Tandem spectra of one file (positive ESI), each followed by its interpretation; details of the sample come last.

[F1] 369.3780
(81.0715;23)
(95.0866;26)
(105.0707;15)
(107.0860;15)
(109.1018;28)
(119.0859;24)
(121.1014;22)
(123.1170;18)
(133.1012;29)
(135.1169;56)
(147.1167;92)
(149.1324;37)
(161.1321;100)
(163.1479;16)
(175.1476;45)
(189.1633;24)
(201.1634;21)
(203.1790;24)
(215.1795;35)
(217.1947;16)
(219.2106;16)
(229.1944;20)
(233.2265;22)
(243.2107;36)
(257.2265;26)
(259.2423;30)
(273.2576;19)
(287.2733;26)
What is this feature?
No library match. No confident formula. Low-mass fragments fit 163.1479 C12H19+, 161.1321 C12H17+, 149.1324 C11H17+, 147.1167 C11H15+, 135.1169 C10H15+, 133.1012 C10H13+, 123.1170 C9H15+, 121.1014 C9H13+, 119.0859 C9H11+, 109.1018 C8H13+, 107.0860 C8H11+, 105.0707 C8H9+. Retention time: 629 s.

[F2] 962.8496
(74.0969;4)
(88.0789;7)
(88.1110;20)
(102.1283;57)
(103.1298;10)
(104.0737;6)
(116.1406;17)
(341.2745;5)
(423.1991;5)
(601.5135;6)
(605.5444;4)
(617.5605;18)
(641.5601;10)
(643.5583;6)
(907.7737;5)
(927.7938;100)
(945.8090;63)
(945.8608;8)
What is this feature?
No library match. No confident formula. Low-mass fragments fit 102.1283 C6H16N+, 88.1110 C5H14N+. Retention time: 636 s.

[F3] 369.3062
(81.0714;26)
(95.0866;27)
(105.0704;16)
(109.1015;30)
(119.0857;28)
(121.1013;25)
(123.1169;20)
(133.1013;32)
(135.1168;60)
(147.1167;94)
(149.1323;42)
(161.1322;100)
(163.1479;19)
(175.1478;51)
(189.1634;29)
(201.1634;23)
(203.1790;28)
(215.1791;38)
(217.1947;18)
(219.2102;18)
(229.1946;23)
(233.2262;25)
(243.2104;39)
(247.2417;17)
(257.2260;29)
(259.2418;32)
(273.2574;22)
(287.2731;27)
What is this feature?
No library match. No confident formula. Low-mass fragments fit 163.1479 C12H19+, 161.1322 C12H17+, 149.1323 C11H17+, 147.1167 C11H15+, 135.1168 C10H15+, 133.1013 C10H13+, 123.1169 C9H15+, 121.1013 C9H13+, 119.0857 C9H11+, 109.1015 C8H13+, 105.0704 C8H9+. Retention time: 652 s.

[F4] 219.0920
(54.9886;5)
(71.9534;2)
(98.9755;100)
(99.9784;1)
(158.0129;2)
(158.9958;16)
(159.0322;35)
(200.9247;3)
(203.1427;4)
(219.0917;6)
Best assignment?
Reads as metal adduct ion. Retention time: 788 s.

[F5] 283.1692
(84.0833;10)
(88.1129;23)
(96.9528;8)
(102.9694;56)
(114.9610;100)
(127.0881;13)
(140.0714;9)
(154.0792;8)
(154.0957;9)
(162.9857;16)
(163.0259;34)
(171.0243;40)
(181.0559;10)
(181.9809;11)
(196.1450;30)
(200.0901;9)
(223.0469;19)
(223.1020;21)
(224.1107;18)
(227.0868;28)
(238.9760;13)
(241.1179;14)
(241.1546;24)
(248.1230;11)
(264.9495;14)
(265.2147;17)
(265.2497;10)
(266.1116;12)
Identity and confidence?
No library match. No confident formula. Low-mass fragments fit 88.1129 C5H14N+. Retention time: 893 s.

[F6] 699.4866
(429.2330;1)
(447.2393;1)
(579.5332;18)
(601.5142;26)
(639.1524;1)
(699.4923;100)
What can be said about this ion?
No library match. Formula candidates: C39H73O6P2+ (93% of fragment height). Retention time: 943 s.

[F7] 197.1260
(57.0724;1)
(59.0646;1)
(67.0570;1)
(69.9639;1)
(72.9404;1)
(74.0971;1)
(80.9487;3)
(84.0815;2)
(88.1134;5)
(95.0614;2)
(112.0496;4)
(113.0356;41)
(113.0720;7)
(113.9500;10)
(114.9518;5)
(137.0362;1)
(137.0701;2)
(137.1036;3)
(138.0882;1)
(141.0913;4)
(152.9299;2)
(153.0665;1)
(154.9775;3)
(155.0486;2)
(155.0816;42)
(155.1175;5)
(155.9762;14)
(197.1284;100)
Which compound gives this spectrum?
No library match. No confident formula. Low-mass fragments fit 84.0815 C5H10N+. Retention time: 966 s.

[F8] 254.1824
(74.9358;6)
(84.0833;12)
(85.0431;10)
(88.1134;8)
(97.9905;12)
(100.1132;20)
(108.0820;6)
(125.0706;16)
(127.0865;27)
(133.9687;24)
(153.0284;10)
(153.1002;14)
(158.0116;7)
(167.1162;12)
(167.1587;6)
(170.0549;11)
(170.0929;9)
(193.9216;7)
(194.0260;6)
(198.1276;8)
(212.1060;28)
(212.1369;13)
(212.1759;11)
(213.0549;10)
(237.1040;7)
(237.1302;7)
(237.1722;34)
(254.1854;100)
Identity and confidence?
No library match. No confident formula. Retention time: 1004 s.

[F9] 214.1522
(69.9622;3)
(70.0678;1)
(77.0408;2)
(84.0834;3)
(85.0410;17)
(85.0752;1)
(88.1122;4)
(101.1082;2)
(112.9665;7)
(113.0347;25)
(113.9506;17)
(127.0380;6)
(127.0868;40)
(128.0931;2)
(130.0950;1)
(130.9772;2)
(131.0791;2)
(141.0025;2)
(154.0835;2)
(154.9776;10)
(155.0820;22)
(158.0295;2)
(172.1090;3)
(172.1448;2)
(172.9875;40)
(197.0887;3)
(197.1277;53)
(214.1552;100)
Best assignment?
Ion C10H20N3O2+, likely [M+H]+ of C10H19N3O2; structure open. Retention time: 1060 s.
Peak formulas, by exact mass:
88.1122 C5H14N+
113.0347 C4H5N2O2+
127.0868 C6H11N2O+
155.0820 C7H11N2O2+
172.1448 C8H18N3O+
197.1277 C10H17N2O2+
214.1552 precursor

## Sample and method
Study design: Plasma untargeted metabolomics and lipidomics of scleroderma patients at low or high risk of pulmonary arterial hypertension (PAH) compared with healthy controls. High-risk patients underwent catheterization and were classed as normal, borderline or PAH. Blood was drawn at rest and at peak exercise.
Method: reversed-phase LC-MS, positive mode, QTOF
Run type: pooled QC
Study: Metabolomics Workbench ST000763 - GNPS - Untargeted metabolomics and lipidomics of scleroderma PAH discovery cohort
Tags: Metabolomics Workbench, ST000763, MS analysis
